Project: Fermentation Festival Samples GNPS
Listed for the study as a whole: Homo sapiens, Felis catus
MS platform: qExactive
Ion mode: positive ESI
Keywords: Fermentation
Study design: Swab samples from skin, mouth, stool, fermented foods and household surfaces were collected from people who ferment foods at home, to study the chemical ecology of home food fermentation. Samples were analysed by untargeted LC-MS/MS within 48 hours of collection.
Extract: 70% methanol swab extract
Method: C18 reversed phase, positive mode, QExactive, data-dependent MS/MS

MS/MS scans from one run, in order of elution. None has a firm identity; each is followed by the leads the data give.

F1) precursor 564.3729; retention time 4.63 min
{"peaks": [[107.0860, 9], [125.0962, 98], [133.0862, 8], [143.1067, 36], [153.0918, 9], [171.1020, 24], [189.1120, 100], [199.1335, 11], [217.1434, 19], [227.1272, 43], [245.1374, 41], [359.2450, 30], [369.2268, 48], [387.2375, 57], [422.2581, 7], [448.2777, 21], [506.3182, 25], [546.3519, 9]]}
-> Small ions: 171.1020 C9H15O3+, 143.1067 C8H15O2+, 133.0862 C6H13O3+, 125.0962 C8H13O+, 107.0860 C8H11+.

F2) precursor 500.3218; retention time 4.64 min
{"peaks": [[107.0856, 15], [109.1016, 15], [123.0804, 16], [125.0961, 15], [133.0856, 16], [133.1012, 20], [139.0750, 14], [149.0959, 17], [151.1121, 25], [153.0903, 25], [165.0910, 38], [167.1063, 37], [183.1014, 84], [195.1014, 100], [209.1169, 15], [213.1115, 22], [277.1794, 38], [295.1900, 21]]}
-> Small ions: 151.1121 C10H15O+, 149.0959 C10H13O+, 133.1012 C10H13+, 125.0961 C8H13O+, 123.0804 C8H11O+, 109.1016 C8H13+, 107.0856 C8H11+.

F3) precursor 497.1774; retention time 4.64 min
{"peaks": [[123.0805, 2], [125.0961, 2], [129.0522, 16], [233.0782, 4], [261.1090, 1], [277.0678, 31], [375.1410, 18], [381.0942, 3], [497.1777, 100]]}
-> Small ions: 125.0961 C8H13O+, 123.0805 C8H11O+.

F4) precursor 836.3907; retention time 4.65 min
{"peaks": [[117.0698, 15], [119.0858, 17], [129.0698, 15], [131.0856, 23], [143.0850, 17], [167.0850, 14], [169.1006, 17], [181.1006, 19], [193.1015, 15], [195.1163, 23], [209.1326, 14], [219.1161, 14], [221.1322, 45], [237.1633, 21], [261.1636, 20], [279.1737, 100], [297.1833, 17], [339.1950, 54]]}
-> Small ions: 169.1006 C13H13+, 143.0850 C11H11+, 131.0856 C10H11+, 129.0698 C10H9+, 119.0858 C9H11+, 117.0698 C9H9+.

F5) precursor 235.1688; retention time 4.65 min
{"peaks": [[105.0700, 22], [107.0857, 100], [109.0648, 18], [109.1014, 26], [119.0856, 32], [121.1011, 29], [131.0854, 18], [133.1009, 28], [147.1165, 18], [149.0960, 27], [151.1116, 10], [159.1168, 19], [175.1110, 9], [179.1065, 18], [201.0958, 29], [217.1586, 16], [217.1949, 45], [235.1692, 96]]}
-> Small ions: 159.1168 C12H15+, 151.1116 C10H15O+, 149.0960 C10H13O+, 147.1165 C11H15+, 133.1009 C10H13+, 131.0854 C10H11+, 119.0856 C9H11+, 109.1014 C8H13+, 109.0648 C7H9O+, 107.0857 C8H11+, 105.0700 C8H9+.

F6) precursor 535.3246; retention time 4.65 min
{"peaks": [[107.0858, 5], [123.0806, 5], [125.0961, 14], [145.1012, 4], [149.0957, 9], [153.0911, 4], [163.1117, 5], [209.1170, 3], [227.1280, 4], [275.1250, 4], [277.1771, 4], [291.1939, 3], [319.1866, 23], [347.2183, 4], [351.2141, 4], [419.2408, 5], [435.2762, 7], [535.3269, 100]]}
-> Small ions: 163.1117 C11H15O+, 145.1012 C11H13+, 125.0961 C8H13O+, 123.0806 C8H11O+, 107.0858 C8H11+.

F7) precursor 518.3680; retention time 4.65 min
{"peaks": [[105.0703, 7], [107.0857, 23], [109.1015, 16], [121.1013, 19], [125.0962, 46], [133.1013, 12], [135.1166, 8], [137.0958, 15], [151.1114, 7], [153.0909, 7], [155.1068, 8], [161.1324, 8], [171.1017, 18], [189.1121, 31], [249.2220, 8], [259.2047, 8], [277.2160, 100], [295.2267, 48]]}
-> Small ions: 171.1017 C9H15O3+, 161.1324 C12H17+, 155.1068 C9H15O2+, 137.0958 C9H13O+, 135.1166 C10H15+, 133.1013 C10H13+, 125.0962 C8H13O+, 109.1015 C8H13+, 107.0857 C8H11+, 105.0703 C8H9+.

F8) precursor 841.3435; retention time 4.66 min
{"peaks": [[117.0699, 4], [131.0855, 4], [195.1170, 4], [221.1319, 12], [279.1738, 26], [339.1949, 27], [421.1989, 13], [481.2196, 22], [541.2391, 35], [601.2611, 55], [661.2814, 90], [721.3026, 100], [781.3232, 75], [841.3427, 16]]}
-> Unknown.

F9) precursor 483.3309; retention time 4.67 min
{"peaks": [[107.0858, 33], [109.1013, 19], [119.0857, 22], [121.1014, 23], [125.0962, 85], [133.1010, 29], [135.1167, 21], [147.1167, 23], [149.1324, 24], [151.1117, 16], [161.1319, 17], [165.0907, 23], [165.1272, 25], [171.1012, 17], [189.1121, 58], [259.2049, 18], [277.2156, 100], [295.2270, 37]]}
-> Small ions: 165.1272 C11H17O+, 161.1319 C12H17+, 151.1117 C10H15O+, 149.1324 C11H17+, 147.1167 C11H15+, 135.1167 C10H15+, 133.1010 C10H13+, 125.0962 C8H13O+, 119.0857 C9H11+, 109.1013 C8H13+, 107.0858 C8H11+.

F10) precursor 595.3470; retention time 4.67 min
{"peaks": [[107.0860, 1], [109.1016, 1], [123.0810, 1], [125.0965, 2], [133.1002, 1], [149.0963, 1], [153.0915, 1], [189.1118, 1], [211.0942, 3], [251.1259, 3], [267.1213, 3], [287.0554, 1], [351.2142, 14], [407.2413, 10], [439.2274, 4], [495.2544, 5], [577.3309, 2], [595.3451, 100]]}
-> Small ions: 149.0963 C10H13O+, 125.0965 C8H13O+, 123.0810 C8H11O+, 109.1016 C8H13+, 107.0860 C8H11+.

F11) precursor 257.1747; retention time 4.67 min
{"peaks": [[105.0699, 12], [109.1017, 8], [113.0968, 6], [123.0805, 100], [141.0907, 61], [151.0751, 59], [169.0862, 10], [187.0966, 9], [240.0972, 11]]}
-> Small ions: 169.0862 C9H13O3+, 141.0907 C8H13O2+, 123.0805 C8H11O+, 109.1017 C8H13+.

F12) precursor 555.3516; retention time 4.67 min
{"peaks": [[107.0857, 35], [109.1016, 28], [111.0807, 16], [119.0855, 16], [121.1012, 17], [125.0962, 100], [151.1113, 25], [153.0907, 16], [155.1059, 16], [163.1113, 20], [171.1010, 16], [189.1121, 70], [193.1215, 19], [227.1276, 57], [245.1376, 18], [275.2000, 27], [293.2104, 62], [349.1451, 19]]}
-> Small ions: 125.0962 C8H13O+, 119.0855 C9H11+, 111.0807 C7H11O+, 109.1016 C8H13+, 107.0857 C8H11+.

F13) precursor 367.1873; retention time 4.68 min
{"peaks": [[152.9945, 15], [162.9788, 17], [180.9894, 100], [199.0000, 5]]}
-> Unknown.

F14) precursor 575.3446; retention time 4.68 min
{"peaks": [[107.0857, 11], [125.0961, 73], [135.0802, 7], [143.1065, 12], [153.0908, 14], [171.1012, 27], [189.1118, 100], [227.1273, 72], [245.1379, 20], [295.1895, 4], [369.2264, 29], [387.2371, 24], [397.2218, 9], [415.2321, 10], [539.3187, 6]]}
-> Small ions: 143.1065 C8H15O2+, 135.0802 C9H11O+, 125.0961 C8H13O+, 107.0857 C8H11+.

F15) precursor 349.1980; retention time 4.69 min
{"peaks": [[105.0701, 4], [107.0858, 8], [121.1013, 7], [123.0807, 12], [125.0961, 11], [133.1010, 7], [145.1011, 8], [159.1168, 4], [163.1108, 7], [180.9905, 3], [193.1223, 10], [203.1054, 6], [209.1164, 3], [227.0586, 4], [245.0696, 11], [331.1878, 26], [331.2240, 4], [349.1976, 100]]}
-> Small ions: 159.1168 C12H15+, 145.1011 C11H13+, 133.1010 C10H13+, 125.0961 C8H13O+, 123.0807 C8H11O+, 107.0858 C8H11+, 105.0701 C8H9+.

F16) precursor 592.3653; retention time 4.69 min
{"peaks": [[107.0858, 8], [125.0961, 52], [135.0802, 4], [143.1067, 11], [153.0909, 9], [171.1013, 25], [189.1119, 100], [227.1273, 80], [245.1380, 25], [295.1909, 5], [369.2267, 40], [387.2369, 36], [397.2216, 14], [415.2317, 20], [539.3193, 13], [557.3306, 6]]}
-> Small ions: 143.1067 C8H15O2+, 125.0961 C8H13O+, 107.0858 C8H11+.

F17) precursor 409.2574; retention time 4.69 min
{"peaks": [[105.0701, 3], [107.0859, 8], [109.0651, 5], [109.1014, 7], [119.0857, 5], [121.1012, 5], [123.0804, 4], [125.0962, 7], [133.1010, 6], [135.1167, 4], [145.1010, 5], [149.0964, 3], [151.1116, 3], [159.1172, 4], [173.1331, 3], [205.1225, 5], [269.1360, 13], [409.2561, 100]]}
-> Small ions: 173.1331 C13H17+, 159.1172 C12H15+, 151.1116 C10H15O+, 149.0964 C10H13O+, 145.1010 C11H13+, 135.1167 C10H15+, 133.1010 C10H13+, 125.0962 C8H13O+, 123.0804 C8H11O+, 119.0857 C9H11+, 109.1014 C8H13+, 109.0651 C7H9O+, 107.0859 C8H11+, 105.0701 C8H9+.

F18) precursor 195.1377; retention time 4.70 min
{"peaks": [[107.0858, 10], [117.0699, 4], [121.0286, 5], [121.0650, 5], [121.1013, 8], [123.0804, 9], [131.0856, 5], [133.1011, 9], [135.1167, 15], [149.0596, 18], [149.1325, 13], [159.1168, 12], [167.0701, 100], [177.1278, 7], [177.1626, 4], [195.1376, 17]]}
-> Small ions: 149.1325 C11H17+, 135.1167 C10H15+, 133.1011 C10H13+, 123.0804 C8H11O+, 107.0858 C8H11+.

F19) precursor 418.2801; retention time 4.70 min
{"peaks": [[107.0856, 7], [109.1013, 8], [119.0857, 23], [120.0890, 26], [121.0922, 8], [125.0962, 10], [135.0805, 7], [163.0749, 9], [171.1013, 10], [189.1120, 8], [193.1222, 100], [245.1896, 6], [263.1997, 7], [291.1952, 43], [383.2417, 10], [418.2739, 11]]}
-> Small ions: 135.0805 C9H11O+, 125.0962 C8H13O+, 119.0857 C9H11+, 109.1013 C8H13+, 107.0856 C8H11+.

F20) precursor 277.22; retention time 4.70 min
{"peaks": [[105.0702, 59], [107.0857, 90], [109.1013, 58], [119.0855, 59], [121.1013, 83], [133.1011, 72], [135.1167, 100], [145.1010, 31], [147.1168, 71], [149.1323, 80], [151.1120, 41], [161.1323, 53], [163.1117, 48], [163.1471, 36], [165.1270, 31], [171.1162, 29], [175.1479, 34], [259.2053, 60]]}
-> No annotation.

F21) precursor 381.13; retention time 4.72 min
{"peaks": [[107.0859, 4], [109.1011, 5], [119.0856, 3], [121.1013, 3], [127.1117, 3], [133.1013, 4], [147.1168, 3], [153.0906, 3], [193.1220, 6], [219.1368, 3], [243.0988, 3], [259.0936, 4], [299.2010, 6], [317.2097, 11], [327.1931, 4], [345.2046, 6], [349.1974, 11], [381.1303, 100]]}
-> Small ions: 147.1168 C11H15+, 133.1013 C10H13+, 127.1117 C8H15O+, 119.0856 C9H11+, 109.1011 C8H13+, 107.0859 C8H11+.

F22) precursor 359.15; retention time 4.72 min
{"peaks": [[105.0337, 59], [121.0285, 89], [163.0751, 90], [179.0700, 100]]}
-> Unassigned.

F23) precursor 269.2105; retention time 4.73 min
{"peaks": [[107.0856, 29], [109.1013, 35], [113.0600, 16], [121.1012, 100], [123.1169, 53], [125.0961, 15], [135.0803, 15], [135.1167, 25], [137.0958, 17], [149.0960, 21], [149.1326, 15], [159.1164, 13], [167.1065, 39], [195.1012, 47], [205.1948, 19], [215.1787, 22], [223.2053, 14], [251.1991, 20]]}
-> Small ions: 149.1326 C11H17+, 137.0958 C9H13O+, 135.1167 C10H15+, 125.0961 C8H13O+, 123.1169 C9H15+, 113.0600 C6H9O2+, 109.1013 C8H13+, 107.0856 C8H11+.

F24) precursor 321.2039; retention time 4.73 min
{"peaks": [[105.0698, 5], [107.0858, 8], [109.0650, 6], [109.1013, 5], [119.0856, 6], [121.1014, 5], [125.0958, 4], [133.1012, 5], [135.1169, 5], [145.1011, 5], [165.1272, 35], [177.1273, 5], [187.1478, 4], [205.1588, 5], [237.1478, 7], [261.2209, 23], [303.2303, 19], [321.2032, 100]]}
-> Small ions: 165.1272 C11H17O+, 145.1011 C11H13+, 135.1169 C10H15+, 125.0958 C8H13O+, 119.0856 C9H11+, 109.1013 C8H13+, 109.0650 C7H9O+, 107.0858 C8H11+, 105.0698 C8H9+.

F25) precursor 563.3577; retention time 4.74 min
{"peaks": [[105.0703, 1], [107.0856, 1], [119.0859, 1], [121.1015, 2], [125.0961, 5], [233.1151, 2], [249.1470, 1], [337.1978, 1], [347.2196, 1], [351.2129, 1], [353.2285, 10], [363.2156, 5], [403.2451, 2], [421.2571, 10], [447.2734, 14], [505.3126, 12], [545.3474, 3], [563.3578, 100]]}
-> Small ions: 125.0961 C8H13O+, 119.0859 C9H11+, 107.0856 C8H11+, 105.0703 C8H9+.
